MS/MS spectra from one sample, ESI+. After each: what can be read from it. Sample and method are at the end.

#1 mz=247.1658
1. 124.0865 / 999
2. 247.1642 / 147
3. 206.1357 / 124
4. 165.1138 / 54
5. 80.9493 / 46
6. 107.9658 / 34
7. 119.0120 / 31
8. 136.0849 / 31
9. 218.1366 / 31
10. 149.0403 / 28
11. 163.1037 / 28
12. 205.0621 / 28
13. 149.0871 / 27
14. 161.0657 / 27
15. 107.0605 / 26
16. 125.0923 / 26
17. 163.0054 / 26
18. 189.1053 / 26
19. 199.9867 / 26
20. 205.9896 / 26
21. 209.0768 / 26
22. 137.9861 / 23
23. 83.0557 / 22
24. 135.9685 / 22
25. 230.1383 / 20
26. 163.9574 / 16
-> Ion formula probably C12H19N6+. A better scan would help confirm this. (p = 0.90). Elutes at 8.9 min.
Peaks:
124.0865 C6H10N3+
165.1138 C8H13N4+ (C4H6N2 lost)
247.1642 precursor

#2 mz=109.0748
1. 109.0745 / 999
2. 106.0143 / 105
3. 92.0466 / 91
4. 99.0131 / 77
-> Ion formula probably C6H9N2+. A better scan would help confirm this. Elutes at 9.0 min.

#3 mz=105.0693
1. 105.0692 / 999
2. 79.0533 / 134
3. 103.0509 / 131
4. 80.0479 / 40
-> The ion is C8H9+. A better scan would help confirm this. Elutes at 8.1 min.

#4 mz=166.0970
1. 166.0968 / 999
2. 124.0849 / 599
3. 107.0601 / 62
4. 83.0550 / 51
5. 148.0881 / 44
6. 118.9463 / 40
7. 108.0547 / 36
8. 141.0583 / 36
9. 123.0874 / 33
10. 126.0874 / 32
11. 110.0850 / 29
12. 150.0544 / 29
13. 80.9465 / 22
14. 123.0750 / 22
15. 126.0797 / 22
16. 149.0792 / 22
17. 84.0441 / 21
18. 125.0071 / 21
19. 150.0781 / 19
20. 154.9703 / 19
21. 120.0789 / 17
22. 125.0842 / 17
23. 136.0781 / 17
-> The ion is C8H12N3O+. A better scan would help confirm this. Elutes at 8.5 min.

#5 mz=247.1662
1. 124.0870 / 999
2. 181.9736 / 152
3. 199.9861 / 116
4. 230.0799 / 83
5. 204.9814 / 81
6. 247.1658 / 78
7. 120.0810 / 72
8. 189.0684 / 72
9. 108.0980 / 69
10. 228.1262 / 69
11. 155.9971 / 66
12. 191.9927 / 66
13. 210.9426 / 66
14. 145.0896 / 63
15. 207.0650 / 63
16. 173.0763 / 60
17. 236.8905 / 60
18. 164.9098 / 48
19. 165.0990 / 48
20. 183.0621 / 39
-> The ion is C12H19N6+. A better scan would help confirm this. (p = 0.92). Elutes at 7.3 min.
Peaks:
120.0810 C8H10N+
124.0870 C6H10N3+
247.1658 precursor

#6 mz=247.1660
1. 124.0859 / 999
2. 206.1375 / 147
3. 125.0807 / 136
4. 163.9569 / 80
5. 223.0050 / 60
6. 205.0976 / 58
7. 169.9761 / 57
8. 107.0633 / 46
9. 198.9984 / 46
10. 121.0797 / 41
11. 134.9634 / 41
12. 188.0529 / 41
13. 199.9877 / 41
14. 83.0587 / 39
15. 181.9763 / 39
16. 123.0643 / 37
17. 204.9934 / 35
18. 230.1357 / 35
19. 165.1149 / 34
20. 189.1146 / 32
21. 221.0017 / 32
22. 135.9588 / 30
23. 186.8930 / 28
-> The ion is C12H19N6+. A better scan would help confirm this. (p = 0.93). Elutes at 8.3 min.
Peaks:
124.0859 C6H10N3+
125.0807 C5H9N4+
206.1375 C10H16N5+ (C2H3N lost)

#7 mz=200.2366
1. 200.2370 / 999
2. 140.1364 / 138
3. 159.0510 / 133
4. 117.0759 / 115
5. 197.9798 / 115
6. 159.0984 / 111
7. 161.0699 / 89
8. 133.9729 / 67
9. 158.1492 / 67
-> Ion formula probably C13H30N+. A better scan would help confirm this. Elutes at 8.6 min.

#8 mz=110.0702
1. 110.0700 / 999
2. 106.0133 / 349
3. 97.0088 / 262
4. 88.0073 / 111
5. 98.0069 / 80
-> The ion is C5H8N3+. A better scan would help confirm this. Elutes at 9.0 min.

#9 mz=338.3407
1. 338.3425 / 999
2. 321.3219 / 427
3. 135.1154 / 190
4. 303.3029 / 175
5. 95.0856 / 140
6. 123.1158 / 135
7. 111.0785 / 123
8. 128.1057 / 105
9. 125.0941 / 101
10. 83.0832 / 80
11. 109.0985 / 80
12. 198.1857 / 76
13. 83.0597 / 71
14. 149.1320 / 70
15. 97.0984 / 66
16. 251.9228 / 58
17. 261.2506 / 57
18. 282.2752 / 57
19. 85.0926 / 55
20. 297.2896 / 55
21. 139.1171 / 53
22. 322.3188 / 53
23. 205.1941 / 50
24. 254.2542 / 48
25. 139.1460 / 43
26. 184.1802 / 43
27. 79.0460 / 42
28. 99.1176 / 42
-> Ion formula probably C22H44NO+. Elutes at 7.9 min.

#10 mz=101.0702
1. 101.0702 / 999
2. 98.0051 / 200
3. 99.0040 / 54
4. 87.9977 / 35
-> Ion formula probably C4H9N2O+. A better scan would help confirm this. Elutes at 8.7 min.

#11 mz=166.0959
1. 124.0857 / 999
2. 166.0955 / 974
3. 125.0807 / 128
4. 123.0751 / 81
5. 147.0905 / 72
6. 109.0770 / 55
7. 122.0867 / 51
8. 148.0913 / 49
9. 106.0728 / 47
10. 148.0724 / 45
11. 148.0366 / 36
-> Likely formula C8H11N3O ([M+H]+, ion C8H12N3O+). A better scan would help confirm this. (p = 0.76). Elutes at 7.4 min.
Peaks:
109.0770 C6H9N2+ (C2H3NO lost)
124.0857 C6H10N3+ (C2H2O lost)
166.0955 precursor

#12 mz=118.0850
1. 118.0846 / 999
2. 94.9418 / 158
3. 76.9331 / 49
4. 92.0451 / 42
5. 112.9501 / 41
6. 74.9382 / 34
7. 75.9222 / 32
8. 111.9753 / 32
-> Ion formula probably C5H12NO2+. A better scan would help confirm this. Elutes at 7.3 min.

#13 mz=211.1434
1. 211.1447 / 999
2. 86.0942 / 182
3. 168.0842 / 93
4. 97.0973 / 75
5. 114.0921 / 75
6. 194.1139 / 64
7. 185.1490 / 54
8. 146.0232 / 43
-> The ion is C11H19N2O2+. A better scan would help confirm this. Elutes at 7.2 min.

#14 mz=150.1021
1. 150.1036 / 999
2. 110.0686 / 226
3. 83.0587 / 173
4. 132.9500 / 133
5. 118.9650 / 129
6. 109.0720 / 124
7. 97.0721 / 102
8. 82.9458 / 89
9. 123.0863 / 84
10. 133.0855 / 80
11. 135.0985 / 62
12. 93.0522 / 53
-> Ion formula probably C8H12N3+. A better scan would help confirm this. Elutes at 8.8 min.

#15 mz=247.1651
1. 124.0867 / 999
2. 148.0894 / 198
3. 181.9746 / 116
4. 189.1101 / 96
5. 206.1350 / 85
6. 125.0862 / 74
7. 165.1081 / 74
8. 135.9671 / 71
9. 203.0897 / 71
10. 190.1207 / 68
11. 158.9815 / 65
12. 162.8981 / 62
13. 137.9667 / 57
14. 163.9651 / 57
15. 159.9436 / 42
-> Ion formula probably C12H19N6+. A better scan would help confirm this. (p = 0.77). Elutes at 7.8 min.
Peaks:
124.0867 C6H10N3+

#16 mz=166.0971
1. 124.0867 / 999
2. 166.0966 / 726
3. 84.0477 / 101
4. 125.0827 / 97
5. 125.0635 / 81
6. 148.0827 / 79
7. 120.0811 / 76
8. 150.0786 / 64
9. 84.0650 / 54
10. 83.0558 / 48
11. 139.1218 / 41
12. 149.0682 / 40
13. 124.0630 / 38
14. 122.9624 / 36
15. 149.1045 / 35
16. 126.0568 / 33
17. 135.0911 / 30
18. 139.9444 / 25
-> Likely formula C8H11N3O ([M+H]+, ion C8H12N3O+). A better scan would help confirm this. (p = 0.90). Elutes at 7.9 min.
Structure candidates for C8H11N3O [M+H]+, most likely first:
N-(2,5-dimethylpyrimidin-4-yl)acetamide, CC(=O)Nc1nc(C)ncc1C (in silico), p=0.06
CC(=O)Nc1cnc(C)nc1C (in silico), p=0.05
1-(4,6-dimethyl-1,3,5-triazin-2-yl)propan-2-one, CC(=O)Cc1nc(C)nc(C)n1, p=0.03
not listed, p=0.86
Peaks:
124.0867 C6H10N3+ (C2H2O lost)
166.0966 precursor

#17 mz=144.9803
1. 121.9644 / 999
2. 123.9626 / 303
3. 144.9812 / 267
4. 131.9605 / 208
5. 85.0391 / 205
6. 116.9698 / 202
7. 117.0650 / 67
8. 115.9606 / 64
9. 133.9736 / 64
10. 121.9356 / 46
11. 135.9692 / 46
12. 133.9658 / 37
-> Likely inorganic or metal-containing ion. (p = 0.80). Elutes at 7.5 min.

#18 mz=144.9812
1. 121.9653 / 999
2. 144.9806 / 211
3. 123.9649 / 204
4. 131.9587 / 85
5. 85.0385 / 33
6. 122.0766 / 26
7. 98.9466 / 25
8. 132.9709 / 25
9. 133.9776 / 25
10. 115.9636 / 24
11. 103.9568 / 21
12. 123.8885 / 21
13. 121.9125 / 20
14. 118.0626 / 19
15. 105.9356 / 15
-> Likely inorganic or metal-containing ion. (p = 0.80). Elutes at 8.6 min.

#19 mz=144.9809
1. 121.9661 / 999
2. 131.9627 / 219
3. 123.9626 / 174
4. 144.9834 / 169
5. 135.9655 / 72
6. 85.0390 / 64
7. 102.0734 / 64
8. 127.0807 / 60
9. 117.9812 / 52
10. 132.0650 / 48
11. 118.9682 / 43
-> Likely inorganic or metal-containing ion. (p = 0.80). Elutes at 8.1 min.

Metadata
Species named by the depositors: Escherichia coli
Instrument: maXis 4G
Preparation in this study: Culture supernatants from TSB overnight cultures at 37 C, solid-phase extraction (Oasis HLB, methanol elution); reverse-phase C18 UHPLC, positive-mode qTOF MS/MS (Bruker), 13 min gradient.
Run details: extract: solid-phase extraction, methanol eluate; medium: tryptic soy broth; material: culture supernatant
Study: AMG Bloom Attack
